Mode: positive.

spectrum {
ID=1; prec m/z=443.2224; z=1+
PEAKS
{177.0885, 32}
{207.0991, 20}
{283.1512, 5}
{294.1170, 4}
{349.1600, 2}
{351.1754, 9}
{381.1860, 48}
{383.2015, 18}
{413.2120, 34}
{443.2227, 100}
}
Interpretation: [M+Na]+ of C16H32N6O7; a weak lead is COCOCN(COC)c1nc(N(COC)COC)nc(N(COC)COC)n1 or something close to it. Class: Organonitrogen compounds. RT 5.7 min.
Assigned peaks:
- 443.2227 C16H32N6NaO7+ precursor
- 413.2120 C15H30N6NaO6+ (CH2O lost)
- 383.2015 C14H28N6NaO5+ (C2H4O2 lost)
- 381.1860 C14H26N6NaO5+ (C2H6O2 lost)
- 351.1754 C13H24N6NaO4+ (C3H8O3 lost)
- 294.1170 C10H17N5NaO4+
Possible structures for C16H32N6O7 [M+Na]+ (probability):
- 27% COCOCN(COC)c1nc(N(COC)COC)nc(N(COC)COC)n1
- 12% COCN(COC)c1nc(N(COC)COC)nc(N(COC)COCCO)n1 (in silico)
- 61% something else

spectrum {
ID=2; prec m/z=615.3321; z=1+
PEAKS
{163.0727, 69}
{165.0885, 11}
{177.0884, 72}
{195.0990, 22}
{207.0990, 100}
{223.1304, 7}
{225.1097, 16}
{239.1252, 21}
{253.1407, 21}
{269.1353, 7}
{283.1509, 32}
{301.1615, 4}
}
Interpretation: Ranked ion formulas (unconfirmed): C33H52NaO7S+ (score 0.09, explains 94%). RT 5.8 min.

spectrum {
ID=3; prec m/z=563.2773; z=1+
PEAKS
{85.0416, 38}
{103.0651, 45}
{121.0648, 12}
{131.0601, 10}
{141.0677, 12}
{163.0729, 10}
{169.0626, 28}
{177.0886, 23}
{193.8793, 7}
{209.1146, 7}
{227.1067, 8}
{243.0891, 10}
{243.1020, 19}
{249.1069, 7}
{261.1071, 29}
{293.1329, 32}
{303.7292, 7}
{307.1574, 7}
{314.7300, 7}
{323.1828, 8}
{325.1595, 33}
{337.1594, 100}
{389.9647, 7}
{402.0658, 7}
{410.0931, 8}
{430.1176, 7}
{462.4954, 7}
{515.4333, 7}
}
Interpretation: Small ions: 131.0601 C8H7N2+, 121.0648 C8H9O+. RT 5.8 min.

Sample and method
Sample origin: Methylobacter tundripaludum
Instrument: Q-Exactive
Preparation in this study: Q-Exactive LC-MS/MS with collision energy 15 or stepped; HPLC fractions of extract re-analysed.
Genotype: wild type
Treatment: 15N-labelled nitrogen source
Project: Methylobacter Natural Product Discovery
